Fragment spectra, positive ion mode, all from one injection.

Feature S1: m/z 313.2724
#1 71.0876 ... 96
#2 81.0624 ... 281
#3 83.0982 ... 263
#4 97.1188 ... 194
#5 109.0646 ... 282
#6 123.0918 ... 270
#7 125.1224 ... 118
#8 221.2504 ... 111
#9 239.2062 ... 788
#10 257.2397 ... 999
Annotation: Ion formula probably C19H37O3+. This scan alone may not settle the call. Much of the strong signal is not assigned to this ion. Retention time: 1449 s.

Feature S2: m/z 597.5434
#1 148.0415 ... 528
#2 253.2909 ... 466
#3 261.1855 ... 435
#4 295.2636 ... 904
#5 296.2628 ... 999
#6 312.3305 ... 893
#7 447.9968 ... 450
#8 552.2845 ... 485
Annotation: Ion formula probably C37H73O5+. Another ion of the same compound would help confirm this. Retention time: 1452 s.

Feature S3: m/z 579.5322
#1 95.0851 ... 288 [C7H11+]
#2 97.1008 ... 118 [C7H13+]
#3 109.1009 ... 218 [C8H13+]
#4 111.1166 ... 60 [C8H15+]
#5 123.1167 ... 127 [C9H15+]
#6 137.1324 ... 65 [C10H17+]
#7 151.1480 ... 27 [C11H19+]
#8 239.2366 ... 117 [C16H31O+]
#9 267.2679 ... 75 [C18H35O+]
#10 579.5336 ... 999 [C37H71O4+ (precursor)]
Annotation: Ion formula probably C37H71O4+. Retention time: 1453 s.

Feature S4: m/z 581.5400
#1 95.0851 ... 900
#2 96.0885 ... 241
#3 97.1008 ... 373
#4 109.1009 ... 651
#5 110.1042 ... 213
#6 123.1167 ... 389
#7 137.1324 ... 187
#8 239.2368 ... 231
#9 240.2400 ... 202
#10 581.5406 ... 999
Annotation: Ion formula probably C37H71O4+. What was isolated is the M+2 isotope of that ion. Estimated probability 0.59. Retention time: 1454 s.

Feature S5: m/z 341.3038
#1 83.1107 ... 186
#2 95.0912 ... 404
#3 97.0981 ... 407
#4 109.1008 ... 346 [C8H13+]
#5 111.0810 ... 246 [C7H11O+]
#6 123.0876 ... 229
#7 125.1555 ... 46
#8 137.1113 ... 205
#9 267.2670 ... 576 [C18H35O+]
#10 285.2794 ... 999 [C18H37O2+]
Annotation: Ion formula probably C21H41O3+. Estimated probability 0.73. Retention time: 1456 s.

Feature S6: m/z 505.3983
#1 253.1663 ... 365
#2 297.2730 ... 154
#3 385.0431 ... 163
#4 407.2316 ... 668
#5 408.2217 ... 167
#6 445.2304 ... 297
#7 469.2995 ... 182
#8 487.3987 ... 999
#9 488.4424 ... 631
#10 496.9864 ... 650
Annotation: Ion formula probably C30H53N2O4+. This scan alone may not settle the call. Much of the strong signal is not assigned to this ion. Retention time: 1458 s.

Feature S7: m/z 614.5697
#1 94.0604 ... 46
#2 133.0851 ... 74
#3 264.2682 ... 999 [C18H34N+]
#4 297.9576 ... 52
#5 376.1262 ... 58
#6 379.9753 ... 56
#7 442.7989 ... 54
#8 442.8549 ... 61
#9 454.2337 ... 51
#10 596.3971 ... 105
Annotation: Ion formula probably C37H76NO5+. This scan alone may not settle the call. Estimated probability 0.72. Retention time: 1458 s.

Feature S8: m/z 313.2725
#1 95.0851 ... 75 [C7H11+]
#2 97.1008 ... 26 [C7H13+]
#3 103.0750 ... 11 [C5H11O2+]
#4 109.1010 ... 56 [C8H13+]
#5 111.1166 ... 10 [C8H15+]
#6 123.1167 ... 31 [C9H15+]
#7 137.1324 ... 11 [C10H17+]
#8 239.2366 ... 32 [C16H31O+]
#9 257.2472 ... 101 [C16H33O2+]
#10 313.2735 ... 999 [C19H37O3+ (precursor)]
Annotation: Ion formula probably C19H37O3+. This scan alone may not settle the call. Estimated probability 0.59. Retention time: 1460 s.

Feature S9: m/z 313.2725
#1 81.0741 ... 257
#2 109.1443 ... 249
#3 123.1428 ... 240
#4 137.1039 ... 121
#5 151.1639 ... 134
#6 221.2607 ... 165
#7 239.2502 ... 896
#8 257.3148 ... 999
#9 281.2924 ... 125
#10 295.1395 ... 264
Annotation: Ion formula probably C19H37O3+. This scan alone may not settle the call. Much of the strong signal is not assigned to this ion. Retention time: 1461 s.

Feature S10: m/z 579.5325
#1 95.0852 ... 286 [C7H11+]
#2 97.1008 ... 129 [C7H13+]
#3 109.1009 ... 218 [C8H13+]
#4 111.1166 ... 64 [C8H15+]
#5 123.1167 ... 134 [C9H15+]
#6 137.1323 ... 72 [C10H17+]
#7 151.1480 ... 28 [C11H19+]
#8 239.2366 ... 114 [C16H31O+]
#9 267.2677 ... 69 [C18H35O+]
#10 579.5338 ... 999 [C37H71O4+ (precursor)]
Annotation: Ion formula probably C37H71O4+. Retention time: 1464 s.

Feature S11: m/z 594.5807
#1 282.2346 ... 22
#2 310.3079 ... 999 [C20H40NO+]
#3 327.3986 ... 22
#4 328.3128 ... 317
Annotation: Ion formula probably C38H76NO3+. This scan alone may not settle the call. Estimated probability 0.72. Retention time: 1468 s.
Ranked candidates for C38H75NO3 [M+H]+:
  2-(octadecanoylamino)ethyl octadecanoate, CCCCCCCCCCCCCCCCCC(=O)NCCOC(=O)CCCCCCCCCCCCCCCCC (18%)
  not listed (82%)

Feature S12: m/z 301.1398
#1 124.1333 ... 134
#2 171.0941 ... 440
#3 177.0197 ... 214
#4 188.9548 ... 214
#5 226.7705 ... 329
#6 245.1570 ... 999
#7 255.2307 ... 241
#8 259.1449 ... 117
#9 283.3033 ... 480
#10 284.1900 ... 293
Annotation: Ion formula probably C16H22NaO4+. This scan alone may not settle the call. Retention time: 1474 s.

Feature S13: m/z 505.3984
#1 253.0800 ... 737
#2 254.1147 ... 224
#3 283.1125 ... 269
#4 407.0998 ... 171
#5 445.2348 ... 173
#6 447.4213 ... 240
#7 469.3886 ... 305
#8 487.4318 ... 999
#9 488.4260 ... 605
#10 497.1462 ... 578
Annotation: Ion formula probably C30H53N2O4+. This scan alone may not settle the call. Much of the strong signal is not assigned to this ion. Retention time: 1477 s.

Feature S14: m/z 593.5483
#1 95.0851 ... 300 [C7H11+]
#2 97.1008 ... 149 [C7H13+]
#3 109.1008 ... 214 [C8H13+]
#4 111.1166 ... 72 [C8H15+]
#5 123.1166 ... 130 [C9H15+]
#6 137.1322 ... 71 [C10H17+]
#7 253.2522 ... 87 [C17H33O+]
#8 267.2677 ... 71 [C18H35O+]
#9 310.3098 ... 63
#10 593.5493 ... 999 [C38H73O4+ (precursor)]
Annotation: Ion formula probably C38H73O4+. Retention time: 1482 s.

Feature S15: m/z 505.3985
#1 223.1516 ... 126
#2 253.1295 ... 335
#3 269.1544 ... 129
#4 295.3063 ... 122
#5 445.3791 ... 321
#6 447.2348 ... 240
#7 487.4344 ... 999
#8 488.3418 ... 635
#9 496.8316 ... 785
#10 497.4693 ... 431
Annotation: Ion formula probably C30H53N2O4+. This scan alone may not settle the call. Retention time: 1485 s.

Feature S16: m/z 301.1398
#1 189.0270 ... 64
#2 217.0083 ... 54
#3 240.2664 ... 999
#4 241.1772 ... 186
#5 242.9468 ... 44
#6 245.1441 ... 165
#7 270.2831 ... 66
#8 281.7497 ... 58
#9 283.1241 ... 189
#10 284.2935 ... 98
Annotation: The ion is C16H22NaO4+. Another ion of the same compound would help confirm this. Retention time: 1491 s.

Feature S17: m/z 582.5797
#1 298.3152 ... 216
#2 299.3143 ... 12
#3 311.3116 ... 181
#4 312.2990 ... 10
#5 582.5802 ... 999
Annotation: The ion is C37H76NO3+. This scan alone may not settle the call. Retention time: 1493 s.

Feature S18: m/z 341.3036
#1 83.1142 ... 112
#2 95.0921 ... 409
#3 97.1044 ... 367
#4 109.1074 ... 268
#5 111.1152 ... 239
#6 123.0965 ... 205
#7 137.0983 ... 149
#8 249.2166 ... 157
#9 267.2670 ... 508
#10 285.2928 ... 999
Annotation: The ion is C21H41O3+. This scan alone may not settle the call. Much of the strong signal is not assigned to this ion. Retention time: 1493 s.

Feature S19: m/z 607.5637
#1 95.0852 ... 336 [C7H11+]
#2 97.1009 ... 176 [C7H13+]
#3 109.1010 ... 253 [C8H13+]
#4 111.1167 ... 111 [C8H15+]
#5 123.1168 ... 169 [C9H15+]
#6 137.1325 ... 88 [C10H17+]
#7 151.1481 ... 36 [C11H19+]
#8 249.2577 ... 47 [C18H33+]
#9 267.2681 ... 168 [C18H35O+]
#10 607.5656 ... 999 [C39H75O4+ (precursor)]
Annotation: The ion is C39H75O4+. Class: Glycerolipids. Estimated probability 1.00. Retention time: 1495 s.

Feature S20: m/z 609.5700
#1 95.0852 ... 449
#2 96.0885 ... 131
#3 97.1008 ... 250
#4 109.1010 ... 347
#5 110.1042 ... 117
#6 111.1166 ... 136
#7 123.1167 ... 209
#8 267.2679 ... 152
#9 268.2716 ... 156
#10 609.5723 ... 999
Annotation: Small ions: 123.1167 C9H15+, 111.1166 C8H15+, 109.1010 C8H13+, 97.1008 C7H13+, 95.0852 C7H11+. Retention time: 1496 s.

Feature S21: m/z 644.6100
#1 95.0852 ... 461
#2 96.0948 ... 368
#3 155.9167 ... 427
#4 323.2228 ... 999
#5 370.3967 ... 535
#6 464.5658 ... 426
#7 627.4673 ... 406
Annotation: Ion formula probably C39H80NO5+. What was isolated is the M+2 isotope of that ion. Retention time: 1499 s.

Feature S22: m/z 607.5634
#1 95.0851 ... 260 [C7H11+]
#2 97.1007 ... 145 [C7H13+]
#3 109.1008 ... 197 [C8H13+]
#4 111.1165 ... 80 [C8H15+]
#5 123.1166 ... 123 [C9H15+]
#6 137.1322 ... 67 [C10H17+]
#7 151.1478 ... 28 [C11H19+]
#8 249.2571 ... 40 [C18H33+]
#9 267.2677 ... 126 [C18H35O+]
#10 607.5646 ... 999 [C39H75O4+ (precursor)]
Annotation: The ion is C39H75O4+. Class: Glycerolipids. Estimated probability 1.00. Retention time: 1504 s.

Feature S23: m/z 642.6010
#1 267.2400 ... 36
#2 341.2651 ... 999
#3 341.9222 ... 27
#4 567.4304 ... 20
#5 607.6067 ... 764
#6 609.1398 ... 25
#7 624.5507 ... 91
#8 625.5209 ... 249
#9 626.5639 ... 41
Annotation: Ion formula probably C39H80NO5+. This scan alone may not settle the call. Much of the strong signal is not assigned to this ion. Retention time: 1507 s.

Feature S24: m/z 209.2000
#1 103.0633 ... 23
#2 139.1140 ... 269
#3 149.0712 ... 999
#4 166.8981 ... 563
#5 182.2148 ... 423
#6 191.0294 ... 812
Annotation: Ion formula probably C13H25N2+. This scan alone may not settle the call. Much of the strong signal is not assigned to this ion. Retention time: 1510 s.

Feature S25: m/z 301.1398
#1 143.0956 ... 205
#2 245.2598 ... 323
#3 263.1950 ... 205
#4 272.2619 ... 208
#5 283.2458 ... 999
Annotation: Ion formula probably C16H22NaO4+. This scan alone may not settle the call. Retention time: 1513 s.

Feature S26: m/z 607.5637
#1 95.0852 ... 247 [C7H11+]
#2 97.1008 ... 131 [C7H13+]
#3 109.1009 ... 185 [C8H13+]
#4 111.1166 ... 88 [C8H15+]
#5 123.1167 ... 122 [C9H15+]
#6 137.1323 ... 58 [C10H17+]
#7 151.1480 ... 27 [C11H19+]
#8 249.2576 ... 41 [C18H33+]
#9 267.2679 ... 128 [C18H35O+]
#10 607.5650 ... 999 [C39H75O4+ (precursor)]
Annotation: The ion is C39H75O4+. Class: Glycerolipids. Estimated probability 1.00. Retention time: 1515 s.

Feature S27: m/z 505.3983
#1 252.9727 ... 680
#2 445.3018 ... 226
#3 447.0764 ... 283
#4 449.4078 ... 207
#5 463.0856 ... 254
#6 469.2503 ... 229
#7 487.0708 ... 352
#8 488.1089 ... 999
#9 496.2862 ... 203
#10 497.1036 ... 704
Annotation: Ion formula probably C30H53N2O4+. This scan alone may not settle the call. Much of the strong signal is not assigned to this ion. Retention time: 1519 s.

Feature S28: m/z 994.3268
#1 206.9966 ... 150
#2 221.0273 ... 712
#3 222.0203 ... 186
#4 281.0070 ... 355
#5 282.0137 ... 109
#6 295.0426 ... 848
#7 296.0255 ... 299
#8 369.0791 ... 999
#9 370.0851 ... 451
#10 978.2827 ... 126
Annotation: Likely siloxane background ion. This scan alone may not settle the call. Estimated probability 0.93. Retention time: 1523 s.

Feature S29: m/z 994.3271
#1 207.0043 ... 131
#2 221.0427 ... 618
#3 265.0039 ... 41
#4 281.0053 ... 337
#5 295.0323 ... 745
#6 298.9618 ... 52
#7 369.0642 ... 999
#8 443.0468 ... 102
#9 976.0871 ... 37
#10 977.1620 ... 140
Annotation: Likely siloxane background ion. This scan alone may not settle the call. Estimated probability 0.93. Retention time: 1524 s.

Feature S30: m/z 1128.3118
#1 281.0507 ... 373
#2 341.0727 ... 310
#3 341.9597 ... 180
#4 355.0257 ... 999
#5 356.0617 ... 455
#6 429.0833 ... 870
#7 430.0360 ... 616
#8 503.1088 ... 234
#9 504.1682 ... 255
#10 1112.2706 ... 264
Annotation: Likely siloxane background ion. This scan alone may not settle the call. Estimated probability 0.93. Retention time: 1527 s.

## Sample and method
Mass spectrometer: LTQ Velos ETD
Method: LC-MS/MS lipidomics, positive mode
Run type: pooled QC
Study: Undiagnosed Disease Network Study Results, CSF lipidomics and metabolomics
